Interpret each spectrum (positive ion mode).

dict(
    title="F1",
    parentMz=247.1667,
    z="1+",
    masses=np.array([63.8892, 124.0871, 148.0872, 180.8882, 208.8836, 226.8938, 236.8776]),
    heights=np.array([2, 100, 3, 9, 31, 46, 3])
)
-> Tentative composition C12H19N6+. Another ion of the same compound would help confirm this. Elutes at 2.3 min.
Peaks:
124.0871 = C6H10N3+

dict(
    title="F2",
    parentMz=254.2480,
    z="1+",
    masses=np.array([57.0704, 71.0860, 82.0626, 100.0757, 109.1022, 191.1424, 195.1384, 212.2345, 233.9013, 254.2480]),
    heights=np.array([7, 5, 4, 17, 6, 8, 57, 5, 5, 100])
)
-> No confident match or formula. Elutes at 2.3 min.

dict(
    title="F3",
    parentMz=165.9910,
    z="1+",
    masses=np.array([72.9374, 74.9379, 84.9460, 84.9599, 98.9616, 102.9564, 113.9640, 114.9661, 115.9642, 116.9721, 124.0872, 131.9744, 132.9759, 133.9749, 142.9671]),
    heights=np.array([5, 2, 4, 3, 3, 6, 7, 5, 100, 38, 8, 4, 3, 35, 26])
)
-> Reads as inorganic or metal-containing ion. Elutes at 2.4 min.

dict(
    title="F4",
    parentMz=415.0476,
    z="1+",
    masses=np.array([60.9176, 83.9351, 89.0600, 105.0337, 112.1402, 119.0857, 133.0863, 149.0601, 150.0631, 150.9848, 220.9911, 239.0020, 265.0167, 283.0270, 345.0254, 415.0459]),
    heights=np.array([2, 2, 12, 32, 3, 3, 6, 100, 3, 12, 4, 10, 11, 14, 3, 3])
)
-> Candidate ion formulas, none certain: C20H15O8S+ 0.49. Elutes at 2.4 min.

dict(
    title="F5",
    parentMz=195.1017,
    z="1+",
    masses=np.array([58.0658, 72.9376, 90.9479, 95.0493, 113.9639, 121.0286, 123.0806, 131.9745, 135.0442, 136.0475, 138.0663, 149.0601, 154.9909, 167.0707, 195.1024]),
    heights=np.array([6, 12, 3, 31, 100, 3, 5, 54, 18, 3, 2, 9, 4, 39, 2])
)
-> Tentative composition C11H15O3+. Much of the strong signal is not assigned to this ion. Elutes at 2.4 min.

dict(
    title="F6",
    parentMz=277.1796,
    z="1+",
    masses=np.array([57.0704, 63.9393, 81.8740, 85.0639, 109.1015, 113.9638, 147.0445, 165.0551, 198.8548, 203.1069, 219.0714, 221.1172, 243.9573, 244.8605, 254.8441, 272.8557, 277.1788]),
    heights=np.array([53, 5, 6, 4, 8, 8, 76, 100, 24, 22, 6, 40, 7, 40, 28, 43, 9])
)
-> [M+H]+ of C17H24O3; a weak lead is 3,5-Di-tert-butyl-4-hydroxycinnamic acid, (E)-, CC(C)(C)c1cc(C=CC(=O)O)cc(C(C)(C)C)c1O or something close to it. Likely class: Cinnamic acids and derivatives. Elutes at 2.5 min.
Peaks:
57.0704 = C4H9+
109.1015 = C8H13+
147.0445 = C9H7O2+
165.0551 = C9H9O3+
203.1069 = C13H15O2+ (C4H10O lost)
221.1172 = C13H17O3+ (C4H8 lost)
277.1788 = precursor
Candidates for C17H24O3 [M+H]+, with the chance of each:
3,5-Di-tert-butyl-4-hydroxycinnamic acid, (E)-, CC(C)(C)c1cc(C=CC(=O)O)cc(C(C)(C)C)c1O (39%)
6,8-ditert-butyl-2-hydroxy-2,3-dihydrochromen-4-one, CC(C)(C)c1cc2c(c(C(C)(C)C)c1)OC(O)CC2=O (4%)
other (57%)

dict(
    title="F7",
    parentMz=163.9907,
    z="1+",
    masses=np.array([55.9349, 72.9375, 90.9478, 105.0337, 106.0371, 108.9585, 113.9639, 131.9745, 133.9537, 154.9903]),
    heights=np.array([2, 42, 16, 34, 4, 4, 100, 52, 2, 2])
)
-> Reads as inorganic or metal-containing ion. Elutes at 2.5 min.

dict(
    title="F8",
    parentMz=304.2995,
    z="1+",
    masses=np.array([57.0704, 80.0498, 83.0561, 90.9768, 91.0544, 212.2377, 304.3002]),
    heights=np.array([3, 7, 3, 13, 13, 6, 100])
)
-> Ion formula C21H38N+; adduct and structure open. Elutes at 2.5 min.
Peaks:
57.0704 = C4H9+
80.0498 = C5H6N+
91.0544 = C7H7+
212.2377 = C14H30N+ (C7H8 lost)
304.3002 = precursor

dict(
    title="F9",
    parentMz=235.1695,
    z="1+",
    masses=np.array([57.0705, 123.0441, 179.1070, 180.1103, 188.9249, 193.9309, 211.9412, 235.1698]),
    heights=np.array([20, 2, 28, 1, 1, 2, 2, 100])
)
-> Likely 3,5-Ditert-butyl-4-hydroxybenzaldehyde, CC(C)(C)c1cc(C=O)cc(C(C)(C)C)c1O (C15H22O2, [M+H]+). Elutes at 2.5 min.
Peaks:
57.0705 = C4H9+ from *C(C)(C)C
123.0441 = C7H7O2+
179.1070 = C11H15O2+ from *c1cc(C=O)cc(C(C)(C)C)c1O
235.1698 = precursor
Candidates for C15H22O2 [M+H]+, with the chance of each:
3,5-Ditert-butyl-4-hydroxybenzaldehyde, CC(C)(C)c1cc(C=O)cc(C(C)(C)C)c1O (88%)
3,5-Di-tert-butylsalicylaldehyde, CC(C)(C)c1cc(C=O)c(O)c(C(C)(C)C)c1 (6%)
other (6%)

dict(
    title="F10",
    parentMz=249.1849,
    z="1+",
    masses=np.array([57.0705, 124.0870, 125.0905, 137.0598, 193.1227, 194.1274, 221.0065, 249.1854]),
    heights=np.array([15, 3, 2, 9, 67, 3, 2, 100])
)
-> Likely 3',5'-Bis(tert-butyl)-4'-hydroxyacetophenone, CC(=O)c1cc(C(C)(C)C)c(O)c(C(C)(C)C)c1 (C16H24O2, [M+H]+). Elutes at 2.5 min.
Peaks:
57.0705 = C4H9+ from *C(C)(C)C
137.0598 = C8H9O2+
193.1227 = C12H17O2+ from *c1cc(C(C)=O)cc(C(C)(C)C)c1O
249.1854 = precursor
Candidates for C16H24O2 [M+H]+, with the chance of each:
3',5'-Bis(tert-butyl)-4'-hydroxyacetophenone, CC(=O)c1cc(C(C)(C)C)c(O)c(C(C)(C)C)c1 (71%)
methyl 3,5-ditert-butylbenzoate, COC(=O)c1cc(C(C)(C)C)cc(C(C)(C)C)c1 (6%)
3,5-ditert-butyl-2-methoxybenzaldehyde, COc1c(C=O)cc(C(C)(C)C)cc1C(C)(C)C (4%)
other (19%)

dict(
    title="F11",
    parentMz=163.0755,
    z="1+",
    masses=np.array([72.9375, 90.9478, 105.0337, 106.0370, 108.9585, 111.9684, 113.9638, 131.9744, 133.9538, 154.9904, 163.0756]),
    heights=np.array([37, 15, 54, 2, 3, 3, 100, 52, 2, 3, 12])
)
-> Ion formula C10H11O2+; adduct and structure open. Much of the strong signal is not assigned to this ion. Elutes at 2.6 min.

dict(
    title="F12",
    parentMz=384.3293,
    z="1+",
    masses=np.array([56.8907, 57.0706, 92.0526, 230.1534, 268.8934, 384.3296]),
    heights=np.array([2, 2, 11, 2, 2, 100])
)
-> Candidate ion formulas, none certain: C23H46NOS+ 0.28. Elutes at 2.6 min.

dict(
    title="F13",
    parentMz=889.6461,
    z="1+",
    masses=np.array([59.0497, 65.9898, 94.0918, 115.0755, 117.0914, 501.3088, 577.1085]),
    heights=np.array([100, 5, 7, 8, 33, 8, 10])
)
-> [M+H]+ of C45H92O16; a weak lead is CC(O)COC(C)COC(C)COC(C)COC(C)COC(C)COC(C)COC(C)COC(C)COC(C)COC(C)COC(C)COC(C)COC(C)COC(C)CO or something close to it. Elutes at 2.7 min.
Peaks:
59.0497 = C3H7O+
115.0755 = C6H11O2+
117.0914 = C6H13O2+
Candidates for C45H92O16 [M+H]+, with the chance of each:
CC(O)COC(C)COC(C)COC(C)COC(C)COC(C)COC(C)COC(C)COC(C)COC(C)COC(C)COC(C)COC(C)COC(C)COC(C)CO (37%)
other (63%)

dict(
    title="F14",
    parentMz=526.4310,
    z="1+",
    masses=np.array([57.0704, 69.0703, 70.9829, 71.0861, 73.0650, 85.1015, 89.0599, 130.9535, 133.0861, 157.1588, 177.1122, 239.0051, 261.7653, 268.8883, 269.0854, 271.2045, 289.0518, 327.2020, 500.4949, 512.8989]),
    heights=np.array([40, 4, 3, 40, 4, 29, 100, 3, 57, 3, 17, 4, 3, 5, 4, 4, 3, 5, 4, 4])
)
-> [M+NH4]+ of C27H56O8; a weak lead is CCCCCCCCCCCCCOCCOCCOCCOCCOCCOCCOCCO or something close to it. Likely class: Organooxygen compounds. Elutes at 2.7 min.
Peaks:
57.0704 = C4H9+
71.0861 = C5H11+
85.1015 = C6H13+
327.2020 = C14H31O8+
Candidates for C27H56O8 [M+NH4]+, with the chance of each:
CCCCCCCCCCCCCOCCOCCOCCOCCOCCOCCOCCO (69%)
CC(C)CCCCCCCCCCOCCOCCOCCOCCOCCOCCOCCO (4%)
other (27%)

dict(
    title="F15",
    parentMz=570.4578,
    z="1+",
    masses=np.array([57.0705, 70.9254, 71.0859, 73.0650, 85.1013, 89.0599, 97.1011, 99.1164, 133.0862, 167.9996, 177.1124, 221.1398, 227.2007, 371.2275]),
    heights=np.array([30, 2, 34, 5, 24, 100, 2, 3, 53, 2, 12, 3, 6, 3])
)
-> [M+NH4]+ of C29H60O9; a weak lead is CCCCCCCCCCCCCOCCOCCOCCOCCOCCOCCOCCOCCO or something close to it. Likely class: Organooxygen compounds. Elutes at 2.7 min.
Peaks:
57.0705 = C4H9+
71.0859 = C5H11+
73.0650 = C4H9O+
85.1013 = C6H13+
89.0599 = C4H9O2+
133.0862 = C6H13O3+
177.1124 = C8H17O4+
227.2007 = C14H27O2+
Candidates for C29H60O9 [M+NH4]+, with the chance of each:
CCCCCCCCCCCCCOCCOCCOCCOCCOCCOCCOCCOCCO (34%)
CC(C)CCCCCCCCCCOCCOCCOCCOCCOCCOCCOCCOCCO (5%)
CCCCCCCCCCCC(C)OCCOCCOCCOCCOCCOCCOCCOCCO (4%)
other (57%)

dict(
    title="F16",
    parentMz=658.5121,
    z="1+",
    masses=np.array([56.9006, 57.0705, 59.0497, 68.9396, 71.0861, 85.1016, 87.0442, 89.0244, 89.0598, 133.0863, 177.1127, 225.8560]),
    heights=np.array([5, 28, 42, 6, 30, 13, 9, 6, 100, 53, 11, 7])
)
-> [M+NH4]+ of C33H68O11; a weak lead is C13-Alcohol-10-ethoxylate, CCCCCCCCCCCCCOCCOCCOCCOCCOCCOCCOCCOCCOCCOCCO or something close to it. Elutes at 2.7 min.
Peaks:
57.0705 = C4H9+
59.0497 = C3H7O+
71.0861 = C5H11+
85.1016 = C6H13+
87.0442 = C4H7O2+
89.0244 = C3H5O3+
89.0598 = C4H9O2+
133.0863 = C6H13O3+
177.1127 = C8H17O4+
Candidates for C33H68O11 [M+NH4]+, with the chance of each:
C13-Alcohol-10-ethoxylate, CCCCCCCCCCCCCOCCOCCOCCOCCOCCOCCOCCOCCOCCOCCO (38%)
CC(C)CCCCCCCCCCOCCOCCOCCOCCOCCOCCOCCOCCOCCOCCO (4%)
other (58%)

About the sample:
Mass spectrometer: Q Exactive
Run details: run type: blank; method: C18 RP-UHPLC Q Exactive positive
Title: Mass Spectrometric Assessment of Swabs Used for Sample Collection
Tags: Swab, metabolomics, GNPS, feces
